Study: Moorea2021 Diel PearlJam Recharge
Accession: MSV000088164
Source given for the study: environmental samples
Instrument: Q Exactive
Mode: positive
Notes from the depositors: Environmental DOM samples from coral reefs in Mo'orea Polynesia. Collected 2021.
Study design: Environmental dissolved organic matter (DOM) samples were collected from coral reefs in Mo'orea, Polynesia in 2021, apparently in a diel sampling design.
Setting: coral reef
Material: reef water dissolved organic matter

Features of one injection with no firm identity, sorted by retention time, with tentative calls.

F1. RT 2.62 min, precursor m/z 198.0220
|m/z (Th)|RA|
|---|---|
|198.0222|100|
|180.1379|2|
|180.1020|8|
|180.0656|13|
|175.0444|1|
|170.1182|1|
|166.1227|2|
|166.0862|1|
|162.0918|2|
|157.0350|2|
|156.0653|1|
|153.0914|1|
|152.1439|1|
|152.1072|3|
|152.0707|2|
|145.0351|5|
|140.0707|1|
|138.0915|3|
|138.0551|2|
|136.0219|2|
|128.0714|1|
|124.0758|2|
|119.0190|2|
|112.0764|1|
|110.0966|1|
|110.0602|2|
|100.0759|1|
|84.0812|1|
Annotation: Small ions: 138.0551 C7H8NO2+, 110.0602 C6H8NO+.

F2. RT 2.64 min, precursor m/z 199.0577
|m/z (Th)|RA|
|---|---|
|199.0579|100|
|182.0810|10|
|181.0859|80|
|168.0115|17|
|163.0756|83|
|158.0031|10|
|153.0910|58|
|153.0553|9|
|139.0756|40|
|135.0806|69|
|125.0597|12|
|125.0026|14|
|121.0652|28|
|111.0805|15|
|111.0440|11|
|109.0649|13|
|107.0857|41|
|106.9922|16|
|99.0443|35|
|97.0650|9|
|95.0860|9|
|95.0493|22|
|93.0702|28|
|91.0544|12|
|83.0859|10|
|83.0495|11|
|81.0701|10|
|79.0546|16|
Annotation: Best ion formula, uncertain: C7H12NaO5+. This ion alone may not settle the call. Some main peaks are unassigned, so the spectrum may be mixed.

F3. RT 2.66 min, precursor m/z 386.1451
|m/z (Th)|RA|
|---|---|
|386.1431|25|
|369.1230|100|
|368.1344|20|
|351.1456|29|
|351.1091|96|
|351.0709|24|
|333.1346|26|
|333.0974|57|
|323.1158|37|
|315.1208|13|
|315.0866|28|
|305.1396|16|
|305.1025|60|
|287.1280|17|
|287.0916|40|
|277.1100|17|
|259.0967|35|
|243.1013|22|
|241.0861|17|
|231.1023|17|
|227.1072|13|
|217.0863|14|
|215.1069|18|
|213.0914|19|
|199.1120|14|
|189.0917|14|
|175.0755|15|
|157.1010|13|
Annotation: C17H24NO9+; most likely C17H20O9 as [M+NH4]+. No structure assigned.
Peak assignments: 157.1010 C12H13+ | 175.0755 C11H11O2+ | 189.0917 C12H13O2+ (loss of C5H11NO7) | 199.1120 C14H15O+ (loss of C3H9NO8) | 213.0914 C14H13O2+ (loss of C3H11NO7) | 215.1069 C14H15O2+ (loss of C3H9NO7) | 217.0863 C13H13O3+ (loss of C4H11NO6) | 227.1072 C15H15O2+ (loss of C2H9NO7) | 231.1023 C14H15O3+ (loss of C3H9NO6) | 241.0861 C15H13O3+ (loss of C2H11NO6) | 243.1013 C15H15O3+ (loss of C2H9NO6) | 259.0967 C15H15O4+ (loss of C2H9NO5) | 287.0916 C16H15O5+ (loss of CH9NO4) | 305.1025 C16H17O6+ (loss of CH7NO3) | 315.0866 C17H15O6+ (loss of H9NO3) | 333.0974 C17H17O7+ (loss of 2 H2O + NH3) | 368.1344 C17H22NO8+ (loss of H2O) | 386.1431 C17H24NO9+ precursor

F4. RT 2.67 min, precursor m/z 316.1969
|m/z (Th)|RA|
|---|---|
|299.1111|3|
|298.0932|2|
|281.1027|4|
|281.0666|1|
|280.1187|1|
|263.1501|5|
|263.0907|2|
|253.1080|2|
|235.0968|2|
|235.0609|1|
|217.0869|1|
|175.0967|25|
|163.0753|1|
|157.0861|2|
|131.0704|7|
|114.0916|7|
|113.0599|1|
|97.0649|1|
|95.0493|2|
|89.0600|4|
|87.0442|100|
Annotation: Best ion formula, uncertain: C12H30NO8+.
Peak assignments: 87.0442 C4H7O2+ | 131.0704 C6H11O3+ (loss of C6H19NO5) | 263.1501 C12H23O6+ (loss of 2 H2O + NH3)

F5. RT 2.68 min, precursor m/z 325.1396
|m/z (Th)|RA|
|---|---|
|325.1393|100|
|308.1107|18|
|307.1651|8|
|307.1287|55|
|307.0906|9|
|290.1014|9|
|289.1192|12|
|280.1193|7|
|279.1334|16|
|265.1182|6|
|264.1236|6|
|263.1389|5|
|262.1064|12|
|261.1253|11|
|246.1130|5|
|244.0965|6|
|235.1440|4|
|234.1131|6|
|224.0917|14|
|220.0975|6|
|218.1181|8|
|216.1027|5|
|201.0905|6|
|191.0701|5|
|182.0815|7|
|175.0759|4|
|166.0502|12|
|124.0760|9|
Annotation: C15H21N2O6+; most likely C15H20N2O6 as [M+H]+. No structure assigned.
Peak assignments: 124.0760 C7H10NO+ | 166.0502 C8H8NO3+ (loss of C7H13NO3) | 175.0759 C11H11O2+ (loss of C4H10N2O4) | 182.0815 C9H12NO3+ (loss of C6H9NO3) | 191.0701 C11H11O3+ (loss of C4H10N2O3) | 201.0905 C13H13O2+ (loss of C2H8N2O4) | 216.1027 C13H14NO2+ (loss of C2H7NO4) | 218.1181 C13H16NO2+ (loss of C2H5NO4) | 220.0975 C12H14NO3+ (loss of C3H7NO3) | 224.0917 C11H14NO4+ (loss of C4H7NO2) | 234.1131 C13H16NO3+ (loss of C2H5NO3) | 235.1440 C13H19N2O2+ (loss of C2H2O4) | 244.0965 C14H14NO3+ (loss of CH7NO3) | 246.1130 C14H16NO3+ (loss of CH5NO3) | 263.1389 C14H19N2O3+ (loss of CH2O3) | 264.1236 C14H18NO4+ (loss of CH3NO2) | 265.1182 C13H17N2O4+ (loss of C2H4O2) | 279.1334 C14H19N2O4+ (loss of CH2O2) | 289.1192 C15H17N2O4+ (loss of 2 H2O) | 307.1287 C15H19N2O5+ (loss of H2O) | 325.1393 C15H21N2O6+ precursor

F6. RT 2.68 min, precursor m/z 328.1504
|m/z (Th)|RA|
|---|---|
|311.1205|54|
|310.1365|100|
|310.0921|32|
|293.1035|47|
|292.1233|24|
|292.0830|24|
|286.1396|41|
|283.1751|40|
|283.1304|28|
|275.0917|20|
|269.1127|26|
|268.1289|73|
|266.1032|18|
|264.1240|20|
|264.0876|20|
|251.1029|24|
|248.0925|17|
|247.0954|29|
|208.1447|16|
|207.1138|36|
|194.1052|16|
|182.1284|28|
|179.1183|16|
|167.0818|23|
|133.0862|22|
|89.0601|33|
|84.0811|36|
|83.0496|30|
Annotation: Mass differences fit C2H2O to 286.1396, C2H4O2 to 268.1289. Small ions: 167.0818 C8H11N2O2+, 133.0862 C6H13O3+, 89.0601 C4H9O2+, 84.0811 C5H10N+, 83.0496 C5H7O+. Commonly read as 133.0862 (polyethylene glycol unit), 89.0601 (polyethylene glycol unit), 84.0811 (lysine or pipecolate immonium), though other structures fit.

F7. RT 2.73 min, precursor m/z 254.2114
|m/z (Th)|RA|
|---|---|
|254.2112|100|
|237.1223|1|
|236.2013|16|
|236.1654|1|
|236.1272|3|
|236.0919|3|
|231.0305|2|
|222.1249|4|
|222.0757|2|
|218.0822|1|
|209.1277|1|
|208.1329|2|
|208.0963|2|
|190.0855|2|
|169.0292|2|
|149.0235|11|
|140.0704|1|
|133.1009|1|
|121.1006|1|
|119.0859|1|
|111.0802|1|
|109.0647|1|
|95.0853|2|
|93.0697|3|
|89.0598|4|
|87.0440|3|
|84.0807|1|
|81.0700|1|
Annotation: Best ion formula, uncertain: C15H28NO2+.

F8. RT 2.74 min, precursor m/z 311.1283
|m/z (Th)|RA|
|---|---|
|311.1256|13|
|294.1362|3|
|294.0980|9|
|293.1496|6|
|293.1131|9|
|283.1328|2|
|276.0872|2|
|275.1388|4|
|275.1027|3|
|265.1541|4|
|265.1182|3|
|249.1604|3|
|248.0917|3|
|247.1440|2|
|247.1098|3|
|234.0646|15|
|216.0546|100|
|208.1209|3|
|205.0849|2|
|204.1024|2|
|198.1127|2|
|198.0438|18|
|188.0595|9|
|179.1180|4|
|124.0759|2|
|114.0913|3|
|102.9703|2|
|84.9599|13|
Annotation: Best ion formula, uncertain: C19H19O4+. The call may need more than this one scan. Some main peaks are unassigned, so the spectrum may be mixed.

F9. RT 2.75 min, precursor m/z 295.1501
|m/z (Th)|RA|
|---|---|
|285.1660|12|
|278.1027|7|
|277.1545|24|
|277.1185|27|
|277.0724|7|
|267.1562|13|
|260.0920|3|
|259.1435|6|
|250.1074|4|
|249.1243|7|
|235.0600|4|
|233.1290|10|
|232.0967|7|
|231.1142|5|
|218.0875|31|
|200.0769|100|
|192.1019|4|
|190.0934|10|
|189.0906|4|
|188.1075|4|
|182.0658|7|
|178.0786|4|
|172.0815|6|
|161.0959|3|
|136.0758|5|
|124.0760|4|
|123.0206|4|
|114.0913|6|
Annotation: Mass differences fit CO to 267.1562. Small ions: 114.0913 C6H12NO+.

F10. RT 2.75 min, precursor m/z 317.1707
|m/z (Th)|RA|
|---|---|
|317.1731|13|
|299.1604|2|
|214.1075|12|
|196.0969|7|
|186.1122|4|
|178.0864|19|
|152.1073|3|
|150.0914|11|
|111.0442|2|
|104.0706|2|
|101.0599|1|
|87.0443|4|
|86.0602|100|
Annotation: [M+H]+ of C14H24N2O6; best candidate, uncertain: 4-{5-[(3-carboxypropyl)carbamoyl]pentanamido}butanoic acid, O=C(O)CCCNC(=O)CCCCC(=O)NCCCC(=O)O. Likely class: Carboxylic acids and derivatives.
Structure candidates for C14H24N2O6 [M+H]+, most likely first: 4-{5-[(3-carboxypropyl)carbamoyl]pentanamido}butanoic acid, O=C(O)CCCNC(=O)CCCCC(=O)NCCCC(=O)O, p=0.57 | something else, p=0.43
Peak assignments: 86.0602 C4H8NO+ | 87.0443 C4H7O2+ | 150.0914 C9H12NO+ (loss of C5H13NO5) | 196.0969 C10H14NO3+ (loss of C4H11NO3) | 214.1075 C10H16NO4+ (loss of C4H9NO2) | 317.1731 C14H25N2O6+ precursor

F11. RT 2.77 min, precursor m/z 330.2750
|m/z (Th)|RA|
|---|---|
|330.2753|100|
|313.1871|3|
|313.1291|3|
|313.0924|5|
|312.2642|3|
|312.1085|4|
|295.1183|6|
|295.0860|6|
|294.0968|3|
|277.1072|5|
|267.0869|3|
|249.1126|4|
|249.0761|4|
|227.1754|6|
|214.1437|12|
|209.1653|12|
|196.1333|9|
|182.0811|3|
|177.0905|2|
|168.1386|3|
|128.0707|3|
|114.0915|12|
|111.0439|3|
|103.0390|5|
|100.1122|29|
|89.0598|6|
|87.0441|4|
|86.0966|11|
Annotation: Best ion formula, uncertain: C17H36N3O3+.
Peak assignments: 86.0966 C5H12N+ | 87.0441 C4H7O2+ | 100.1122 C6H14N+ | 103.0390 C4H7O3+ | 111.0439 C6H7O2+ | 114.0915 C6H12NO+ | 128.0707 C6H10NO2+ | 168.1386 C10H18NO+ (loss of C7H18N2O2) | 177.0905 C11H13O2+ (loss of C6H23N3O) | 214.1437 C11H20NO3+ (loss of C6H16N2) | 227.1754 C12H23N2O2+ (loss of C5H13NO) | 312.2642 C17H34N3O2+ (loss of H2O) | 330.2753 C17H36N3O3+ precursor

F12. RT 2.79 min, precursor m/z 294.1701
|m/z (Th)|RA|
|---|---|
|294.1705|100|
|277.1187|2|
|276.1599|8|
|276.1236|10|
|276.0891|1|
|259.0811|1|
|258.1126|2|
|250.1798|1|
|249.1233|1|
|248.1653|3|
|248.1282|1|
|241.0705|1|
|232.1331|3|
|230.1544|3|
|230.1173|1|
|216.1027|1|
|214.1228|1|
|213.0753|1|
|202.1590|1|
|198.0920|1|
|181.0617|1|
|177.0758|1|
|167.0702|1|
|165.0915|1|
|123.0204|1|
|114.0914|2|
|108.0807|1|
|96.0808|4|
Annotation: The ion is C16H24NO4+.
Peak assignments: 96.0808 C6H10N+ (loss of C10H14O4) | 108.0807 C7H10N+ (loss of C9H14O4) | 114.0914 C6H12NO+ (loss of C10H12O3) | 165.0915 C10H13O2+ (loss of C6H11NO2) | 167.0702 C9H11O3+ (loss of C7H13NO) | 198.0920 C13H12NO+ (loss of C3H12O3) | 202.1590 C14H20N+ (loss of C2H4O4) | 214.1228 C14H16NO+ (loss of C2H8O3) | 216.1027 C13H14NO2+ (loss of C3H10O2) | 230.1173 C14H16NO2+ (loss of C2H8O2) | 230.1544 C15H20NO+ (loss of CH2O2 + H2O) | 232.1331 C14H18NO2+ (loss of C2H6O2) | 248.1282 C14H18NO3+ (loss of C2H6O) | 248.1653 C15H22NO2+ (loss of CH2O2) | 250.1798 C15H24NO2+ (loss of CO2) | 276.1599 C16H22NO3+ (loss of H2O) | 294.1705 C16H24NO4+ precursor

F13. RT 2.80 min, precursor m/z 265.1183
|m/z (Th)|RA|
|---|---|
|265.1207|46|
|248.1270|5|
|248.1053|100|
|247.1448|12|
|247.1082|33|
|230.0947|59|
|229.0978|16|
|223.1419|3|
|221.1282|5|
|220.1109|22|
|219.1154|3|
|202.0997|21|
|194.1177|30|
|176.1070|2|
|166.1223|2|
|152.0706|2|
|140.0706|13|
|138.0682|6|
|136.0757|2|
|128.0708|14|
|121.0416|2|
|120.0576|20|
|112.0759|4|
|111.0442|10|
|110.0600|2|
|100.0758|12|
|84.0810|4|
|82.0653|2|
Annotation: The ion is C13H17N2O4+. A better scan would help confirm this.

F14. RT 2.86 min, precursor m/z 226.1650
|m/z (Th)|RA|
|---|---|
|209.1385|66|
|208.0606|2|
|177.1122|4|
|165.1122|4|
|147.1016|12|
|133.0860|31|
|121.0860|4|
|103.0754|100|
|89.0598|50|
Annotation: [M+NH4]+ of C9H20O5, probably COCCOCCOCCOCCO. Likely class: Organooxygen compounds.
Structure candidates for C9H20O5 [M+NH4]+, most likely first: COCCOCCOCCOCCO, p=0.81 | something else, p=0.19
Peak assignments: 89.0598 C4H9O2+ (loss of C5H15NO3) | 103.0754 C5H11O2+ (*CCOCCOC) | 121.0860 C5H13O3+ (loss of C4H11NO2) | 133.0860 C6H13O3+ (loss of C3H11NO2) | 147.1016 C7H15O3+ (*CCOCCOCCOC) | 165.1122 C7H17O4+ (loss of C2H7NO) | 209.1385 C9H21O5+ (loss of NH3)

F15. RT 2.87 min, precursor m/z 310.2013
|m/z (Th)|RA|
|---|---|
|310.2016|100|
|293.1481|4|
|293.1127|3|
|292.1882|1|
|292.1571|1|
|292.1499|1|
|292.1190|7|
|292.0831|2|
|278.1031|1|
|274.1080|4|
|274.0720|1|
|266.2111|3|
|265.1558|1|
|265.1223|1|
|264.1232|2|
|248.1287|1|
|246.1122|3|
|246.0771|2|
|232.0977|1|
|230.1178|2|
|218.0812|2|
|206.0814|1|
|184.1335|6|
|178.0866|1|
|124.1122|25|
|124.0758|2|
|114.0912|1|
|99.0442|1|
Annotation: Best ion formula, uncertain: C17H28NO4+. A better scan would help confirm this.
Peak assignments: 99.0442 C5H7O2+ | 114.0912 C6H12NO+ (loss of C11H16O3) | 124.0758 C7H10NO+ (loss of C10H18O3) | 124.1122 C8H14N+ (loss of C9H14O4) | 178.0866 C10H12NO2+ (loss of C7H16O2) | 184.1335 C10H18NO2+ (loss of C7H10O2) | 230.1178 C14H16NO2+ (loss of C3H12O2) | 248.1287 C14H18NO3+ (loss of C3H10O) | 266.2111 C16H28NO2+ (loss of CO2) | 310.2016 C17H28NO4+ precursor

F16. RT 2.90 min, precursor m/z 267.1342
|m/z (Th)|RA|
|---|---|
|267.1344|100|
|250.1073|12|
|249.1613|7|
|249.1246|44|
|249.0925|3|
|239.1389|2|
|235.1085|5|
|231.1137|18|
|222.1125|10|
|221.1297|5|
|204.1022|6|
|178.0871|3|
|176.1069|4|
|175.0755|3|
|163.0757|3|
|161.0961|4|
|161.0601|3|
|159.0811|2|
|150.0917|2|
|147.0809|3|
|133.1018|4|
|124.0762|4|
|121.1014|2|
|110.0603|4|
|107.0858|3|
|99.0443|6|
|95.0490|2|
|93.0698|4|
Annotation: C13H19N2O4+; most likely C13H18N2O4 as [M+H]+. No structure assigned.
Peak assignments: 93.0698 C7H9+ (loss of C6H10N2O4) | 95.0490 C6H7O+ (loss of C7H12N2O3) | 99.0443 C5H7O2+ (loss of C8H12N2O2) | 107.0858 C8H11+ (loss of C5H8N2O4) | 110.0603 C6H8NO+ (loss of C7H11NO3) | 121.1014 C9H13+ (loss of C4H6N2O4) | 124.0762 C7H10NO+ (loss of C6H9NO3) | 133.1018 C10H13+ (loss of C3H6N2O4) | 147.0809 C10H11O+ (loss of C3H8N2O3) | 150.0917 C9H12NO+ (loss of C4H7NO3) | 159.0811 C11H11O+ (loss of C2H8N2O3) | 161.0601 C10H9O2+ (loss of C3H10N2O2) | 161.0961 C11H13O+ (loss of C2H6N2O3) | 163.0757 C10H11O2+ (loss of C3H8N2O2) | 175.0755 C11H11O2+ (loss of C2H8N2O2) | 176.1069 C11H14NO+ (loss of C2H5NO3) | 178.0871 C10H12NO2+ (loss of C3H7NO2) | 204.1022 C12H14NO2+ (loss of CH5NO2) | 221.1297 C12H17N2O2+ (loss of CH2O2) | 222.1125 C12H16NO3+ (loss of CH3NO) | 231.1137 C13H15N2O2+ (loss of 2 H2O) | 235.1085 C12H15N2O3+ (loss of CH4O) | 239.1389 C12H19N2O3+ (loss of CO) | 249.1246 C13H17N2O3+ (loss of H2O) | 250.1073 C13H16NO4+ (loss of NH3) | 267.1344 C13H19N2O4+ precursor

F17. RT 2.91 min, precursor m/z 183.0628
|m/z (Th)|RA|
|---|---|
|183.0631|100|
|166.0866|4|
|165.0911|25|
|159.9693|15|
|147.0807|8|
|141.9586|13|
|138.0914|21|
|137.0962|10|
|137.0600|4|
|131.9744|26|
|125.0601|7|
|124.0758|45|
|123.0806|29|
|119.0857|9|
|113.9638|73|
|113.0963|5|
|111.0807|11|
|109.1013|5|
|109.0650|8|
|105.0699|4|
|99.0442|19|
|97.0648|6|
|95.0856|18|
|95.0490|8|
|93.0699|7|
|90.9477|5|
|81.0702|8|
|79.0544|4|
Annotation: Best ion formula, uncertain: C7H12NaO4+. A better scan would help confirm this. Some main peaks are unassigned, so the spectrum may be mixed.

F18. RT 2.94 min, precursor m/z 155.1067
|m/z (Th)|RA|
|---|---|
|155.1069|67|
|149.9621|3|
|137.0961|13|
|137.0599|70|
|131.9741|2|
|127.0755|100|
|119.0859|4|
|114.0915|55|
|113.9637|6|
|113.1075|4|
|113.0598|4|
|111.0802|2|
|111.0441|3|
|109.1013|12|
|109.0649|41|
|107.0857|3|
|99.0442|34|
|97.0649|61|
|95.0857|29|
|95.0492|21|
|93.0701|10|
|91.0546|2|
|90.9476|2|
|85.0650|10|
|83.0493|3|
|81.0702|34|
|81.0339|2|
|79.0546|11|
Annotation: C9H15O2+; most likely C9H14O2 as [M+H]+. No structure assigned.
Peak assignments: 79.0546 C6H7+ (loss of C3H8O2) | 81.0702 C6H9+ (loss of C3H6O2) | 85.0650 C5H9O+ (loss of C4H6O) | 93.0701 C7H9+ (loss of C2H6O2) | 95.0492 C6H7O+ (loss of C3H8O) | 95.0857 C7H11+ (loss of C2H4O2) | 97.0649 C6H9O+ (loss of C3H6O) | 99.0442 C5H7O2+ (loss of C4H8) | 109.0649 C7H9O+ (loss of C2H6O) | 109.1013 C8H13+ (loss of CH2O2) | 127.0755 C7H11O2+ (loss of C2H4) | 137.0961 C9H13O+ (loss of H2O) | 155.1069 C9H15O2+ precursor

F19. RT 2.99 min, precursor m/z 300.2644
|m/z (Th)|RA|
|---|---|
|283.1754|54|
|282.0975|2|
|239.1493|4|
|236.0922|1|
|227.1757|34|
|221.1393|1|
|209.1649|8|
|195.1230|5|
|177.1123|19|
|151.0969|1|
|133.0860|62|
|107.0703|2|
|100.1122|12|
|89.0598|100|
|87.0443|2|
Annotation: Small ions: 100.1122 C6H14N+, 89.0598 C4H9O2+. Commonly read as 89.0598 (polyethylene glycol unit), though other structures fit.
